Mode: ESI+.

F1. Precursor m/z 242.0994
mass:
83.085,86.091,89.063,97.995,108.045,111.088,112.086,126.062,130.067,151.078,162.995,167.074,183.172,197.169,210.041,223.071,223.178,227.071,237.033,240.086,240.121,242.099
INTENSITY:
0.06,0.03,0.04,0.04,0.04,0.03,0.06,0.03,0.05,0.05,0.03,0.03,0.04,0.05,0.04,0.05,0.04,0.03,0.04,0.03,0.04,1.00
Ion formula C9H17NNaO5+; adduct and structure open. This ion alone may not settle the call. Eluted at 0.6 min.

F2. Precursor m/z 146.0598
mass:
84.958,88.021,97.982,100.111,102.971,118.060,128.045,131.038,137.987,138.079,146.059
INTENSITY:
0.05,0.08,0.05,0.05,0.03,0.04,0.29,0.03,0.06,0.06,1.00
Tentative composition C9H8NO+. Eluted at 0.7 min.

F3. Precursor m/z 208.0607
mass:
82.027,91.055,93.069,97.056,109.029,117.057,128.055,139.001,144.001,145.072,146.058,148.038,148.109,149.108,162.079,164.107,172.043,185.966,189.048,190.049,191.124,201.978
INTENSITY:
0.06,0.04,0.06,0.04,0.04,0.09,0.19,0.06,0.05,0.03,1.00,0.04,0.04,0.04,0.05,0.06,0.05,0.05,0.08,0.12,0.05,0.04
Ion formula C10H10NO4+; adduct and structure open. A better scan would help confirm this. Eluted at 0.7 min.

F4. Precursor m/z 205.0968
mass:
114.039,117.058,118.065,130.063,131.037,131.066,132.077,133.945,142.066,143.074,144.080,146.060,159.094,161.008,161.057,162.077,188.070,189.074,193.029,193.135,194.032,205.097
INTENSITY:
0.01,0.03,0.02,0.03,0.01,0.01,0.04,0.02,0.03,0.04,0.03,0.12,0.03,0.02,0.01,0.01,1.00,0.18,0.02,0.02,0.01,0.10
[M+H]+ of C11H12N2O2, probably Tryptophan, NC(Cc1c[nH]c2ccccc12)C(=O)O. A better scan would help confirm this. Eluted at 0.8 min.
Peak assignments: m/z 205.097 C11H13N2O2+ (precursor); m/z 188.070 C11H10NO2+ (NH3 lost); m/z 146.060 C9H8NO+ (C2H5NO lost)
Ranked candidates for C11H12N2O2 [M+H]+: Tryptophan, NC(Cc1c[nH]c2ccccc12)C(=O)O: 87%; something else: 13%

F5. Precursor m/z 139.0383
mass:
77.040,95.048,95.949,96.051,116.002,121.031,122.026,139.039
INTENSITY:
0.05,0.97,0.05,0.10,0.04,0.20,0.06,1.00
[M+H]+ of C7H6O3, probably 4-Hydroxybenzoic acid, O=C(O)c1ccc(O)cc1. A better scan would help confirm this. Eluted at 1.2 min.
Peak assignments: m/z 139.039 C7H7O3+ (precursor); m/z 95.048 C6H7O+ (CO2 lost)
Ranked candidates for C7H6O3 [M+H]+: 4-Hydroxybenzoic acid, O=C(O)c1ccc(O)cc1: 73%; 3-hydroxybenzoic acid, O=C(O)c1cccc(O)c1: 6%; something else: 21%

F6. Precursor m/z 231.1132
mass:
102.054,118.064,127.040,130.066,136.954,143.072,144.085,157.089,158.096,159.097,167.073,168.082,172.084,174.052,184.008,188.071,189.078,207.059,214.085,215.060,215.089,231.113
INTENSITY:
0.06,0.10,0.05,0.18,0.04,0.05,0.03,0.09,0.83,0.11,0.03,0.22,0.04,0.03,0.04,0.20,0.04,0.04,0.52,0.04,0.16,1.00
[M+H]+ of C13H14N2O2, probably Tetrahydroharman-3-carboxylic acid, CC1NC(C(=O)O)Cc2c1[nH]c1ccccc21. Likely class: Harmala alkaloids. A better scan would help confirm this. Eluted at 1.8 min.
Peak assignments: m/z 231.113 C13H15N2O2+ (precursor); m/z 214.085 C13H12NO2+ (NH3 lost); m/z 158.096 C11H12N+ (C2H3NO2 lost); m/z 157.089 C11H11N+•; m/z 118.064 C8H8N+; m/z 102.054 C4H8NO2+
Ranked candidates for C13H14N2O2 [M+H]+: Tetrahydroharman-3-carboxylic acid, CC1NC(C(=O)O)Cc2c1[nH]c1ccccc21: 79%; something else: 21%

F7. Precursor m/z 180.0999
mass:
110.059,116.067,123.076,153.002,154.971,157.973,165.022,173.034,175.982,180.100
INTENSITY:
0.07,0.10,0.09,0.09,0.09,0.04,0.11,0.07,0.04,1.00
Tentative composition C8H15NNaO2+. This ion alone may not settle the call. Eluted at 2.1 min.

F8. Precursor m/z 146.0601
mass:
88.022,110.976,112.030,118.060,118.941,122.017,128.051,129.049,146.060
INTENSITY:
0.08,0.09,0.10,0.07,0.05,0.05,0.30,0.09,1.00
Ion formula C9H8NO+; adduct and structure open. A better scan would help confirm this. Eluted at 2.2 min.

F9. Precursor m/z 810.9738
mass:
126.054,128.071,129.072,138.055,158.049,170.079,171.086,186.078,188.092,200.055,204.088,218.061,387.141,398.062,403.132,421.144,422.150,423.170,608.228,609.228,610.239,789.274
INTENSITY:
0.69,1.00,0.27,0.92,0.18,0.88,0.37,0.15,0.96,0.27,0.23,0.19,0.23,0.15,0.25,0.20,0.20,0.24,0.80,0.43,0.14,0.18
Small ions: 138.055 C7H8NO2+, 128.071 C6H10NO2+. Eluted at 2.2 min.

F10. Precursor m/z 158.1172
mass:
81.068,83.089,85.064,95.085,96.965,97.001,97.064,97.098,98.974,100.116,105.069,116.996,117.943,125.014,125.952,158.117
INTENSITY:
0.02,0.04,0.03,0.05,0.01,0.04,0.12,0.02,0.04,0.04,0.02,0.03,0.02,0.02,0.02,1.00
Ion formula C8H16NO2+; adduct and structure open. Eluted at 2.2 min.

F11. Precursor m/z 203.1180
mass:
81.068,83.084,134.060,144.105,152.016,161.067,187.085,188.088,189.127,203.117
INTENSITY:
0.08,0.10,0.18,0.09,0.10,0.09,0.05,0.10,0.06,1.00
Likely formula C12H14N2O ([M+H]+, ion C12H15N2O+). Eluted at 2.2 min.

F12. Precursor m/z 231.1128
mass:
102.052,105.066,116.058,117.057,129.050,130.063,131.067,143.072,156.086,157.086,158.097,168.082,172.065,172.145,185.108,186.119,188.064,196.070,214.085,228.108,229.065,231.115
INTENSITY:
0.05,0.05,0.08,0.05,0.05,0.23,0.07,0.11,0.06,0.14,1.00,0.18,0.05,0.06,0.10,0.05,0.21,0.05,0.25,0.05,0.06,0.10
Likely formula C13H14N2O2 ([M+H]+, ion C13H15N2O2+). Eluted at 2.3 min.
Peak assignments: m/z 214.085 C13H12NO2+ (NH3 lost); m/z 158.097 C11H12N+ (C2H3NO2 lost); m/z 143.072 C10H9N+•; m/z 105.066 C3H9N2O2+
Ranked candidates for C13H14N2O2 [M+H]+: Tetrahydroharman-3-carboxylic acid, CC1NC(C(=O)O)Cc2c1[nH]c1ccccc21: 34%; something else: 66%

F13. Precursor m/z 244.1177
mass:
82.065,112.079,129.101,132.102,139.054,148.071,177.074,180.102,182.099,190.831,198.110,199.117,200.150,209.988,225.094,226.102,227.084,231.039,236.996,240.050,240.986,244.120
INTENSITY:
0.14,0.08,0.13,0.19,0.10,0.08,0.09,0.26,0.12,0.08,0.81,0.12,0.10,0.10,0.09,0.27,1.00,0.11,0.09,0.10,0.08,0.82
Precursor loses CH2O2 + H2O to 180.102, C6H10O5 to 82.065. Small ions: 132.102 C6H14NO2+, 82.065 C5H8N+. Eluted at 2.3 min.

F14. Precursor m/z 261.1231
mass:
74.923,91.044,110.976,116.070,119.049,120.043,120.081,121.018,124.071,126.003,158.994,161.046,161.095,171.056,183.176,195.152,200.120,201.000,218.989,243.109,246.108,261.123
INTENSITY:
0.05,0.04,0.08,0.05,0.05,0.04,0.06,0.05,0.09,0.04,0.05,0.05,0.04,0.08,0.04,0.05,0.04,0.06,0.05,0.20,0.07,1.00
Tentative composition C14H17N2O3+. Eluted at 2.3 min.

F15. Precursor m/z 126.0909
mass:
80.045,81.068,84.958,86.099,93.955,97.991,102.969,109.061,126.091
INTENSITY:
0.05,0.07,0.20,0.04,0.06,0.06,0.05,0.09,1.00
Ion formula C7H12NO+; adduct and structure open. A better scan would help confirm this. Eluted at 2.4 min.

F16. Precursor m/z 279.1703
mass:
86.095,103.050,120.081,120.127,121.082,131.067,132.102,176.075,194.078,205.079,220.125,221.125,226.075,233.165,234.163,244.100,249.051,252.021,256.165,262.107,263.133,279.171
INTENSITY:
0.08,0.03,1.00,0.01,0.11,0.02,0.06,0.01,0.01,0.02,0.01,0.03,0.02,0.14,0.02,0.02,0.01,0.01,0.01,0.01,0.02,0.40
Likely formula C15H22N2O3 ([M+H]+, ion C15H23N2O3+). Likely class: Carboxylic acids and derivatives. A better scan would help confirm this. Eluted at 2.4 min.
Peak assignments: m/z 279.171 C15H23N2O3+ (precursor); m/z 233.165 C14H21N2O+ (CH2O2 lost); m/z 132.102 C6H14NO2+; m/z 120.081 C8H10N+
Ranked candidates for C15H22N2O3 [M+H]+: H-Phe-Leu-OH, CC(C)CC(NC(=O)C(N)Cc1ccccc1)C(=O)O: 16%; Phenylalanylisoleucine, CCC(C)C(NC(=O)C(N)Cc1ccccc1)C(=O)O: 5%; something else: 79%

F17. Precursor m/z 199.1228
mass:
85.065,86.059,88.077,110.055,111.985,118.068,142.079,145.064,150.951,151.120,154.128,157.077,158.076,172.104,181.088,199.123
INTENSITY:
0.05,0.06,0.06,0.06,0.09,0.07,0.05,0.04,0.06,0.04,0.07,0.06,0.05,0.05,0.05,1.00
Tentative composition C13H15N2+. This ion alone may not settle the call. Eluted at 2.4 min.

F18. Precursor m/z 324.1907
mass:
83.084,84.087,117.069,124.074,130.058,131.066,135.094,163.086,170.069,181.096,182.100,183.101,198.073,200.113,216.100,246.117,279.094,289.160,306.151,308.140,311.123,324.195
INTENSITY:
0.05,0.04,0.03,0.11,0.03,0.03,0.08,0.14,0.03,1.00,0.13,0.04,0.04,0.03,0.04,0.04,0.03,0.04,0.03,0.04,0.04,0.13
Tentative composition C16H26N3O4+. A better scan would help confirm this. Eluted at 2.4 min.

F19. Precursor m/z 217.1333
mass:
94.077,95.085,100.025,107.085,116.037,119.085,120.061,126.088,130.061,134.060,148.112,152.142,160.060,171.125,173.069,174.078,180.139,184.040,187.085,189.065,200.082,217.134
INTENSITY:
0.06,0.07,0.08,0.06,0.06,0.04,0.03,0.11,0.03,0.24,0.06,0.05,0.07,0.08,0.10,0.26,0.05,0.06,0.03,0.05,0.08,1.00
Tentative composition C13H17N2O+. Eluted at 2.5 min.
Peak assignments: m/z 217.134 C13H17N2O+ (precursor); m/z 174.078 C10H10N2O+•; m/z 148.112 C10H14N+ (C3H3NO lost); m/z 134.060 C8H8NO+ (C5H9N lost); m/z 119.085 C9H11+ (C4H6N2O lost); m/z 116.037 C7H4N2+•; m/z 107.085 C8H11+; m/z 95.085 C7H11+

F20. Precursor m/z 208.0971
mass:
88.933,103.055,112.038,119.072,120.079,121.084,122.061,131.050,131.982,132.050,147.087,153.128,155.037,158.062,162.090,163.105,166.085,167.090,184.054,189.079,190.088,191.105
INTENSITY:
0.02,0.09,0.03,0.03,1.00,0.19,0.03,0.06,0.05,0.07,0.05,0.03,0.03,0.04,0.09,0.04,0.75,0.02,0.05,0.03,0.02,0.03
Ion formula C11H14NO3+; adduct and structure open. A better scan would help confirm this. Eluted at 2.5 min.

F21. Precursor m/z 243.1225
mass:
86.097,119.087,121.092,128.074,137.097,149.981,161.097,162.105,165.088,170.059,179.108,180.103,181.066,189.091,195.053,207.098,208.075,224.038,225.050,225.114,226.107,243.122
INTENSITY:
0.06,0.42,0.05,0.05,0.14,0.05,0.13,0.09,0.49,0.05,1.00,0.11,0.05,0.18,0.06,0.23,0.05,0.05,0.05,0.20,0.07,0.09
Tentative composition C12H19O5+. Eluted at 2.5 min.

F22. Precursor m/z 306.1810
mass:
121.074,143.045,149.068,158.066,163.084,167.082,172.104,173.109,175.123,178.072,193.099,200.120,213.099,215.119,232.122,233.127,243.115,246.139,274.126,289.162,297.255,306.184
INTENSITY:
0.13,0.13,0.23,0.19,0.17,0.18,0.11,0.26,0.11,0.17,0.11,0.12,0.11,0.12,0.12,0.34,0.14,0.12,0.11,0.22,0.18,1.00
Unknown. Eluted at 2.5 min.

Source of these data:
Sample origin: Homo sapiens
Acquired on: maXis
Run details: method: reverse phase C18, ESI positive, maXis II; material: feces; extract: methanol-water (1:1); clinical group: healthy
Study: twin study
Accession: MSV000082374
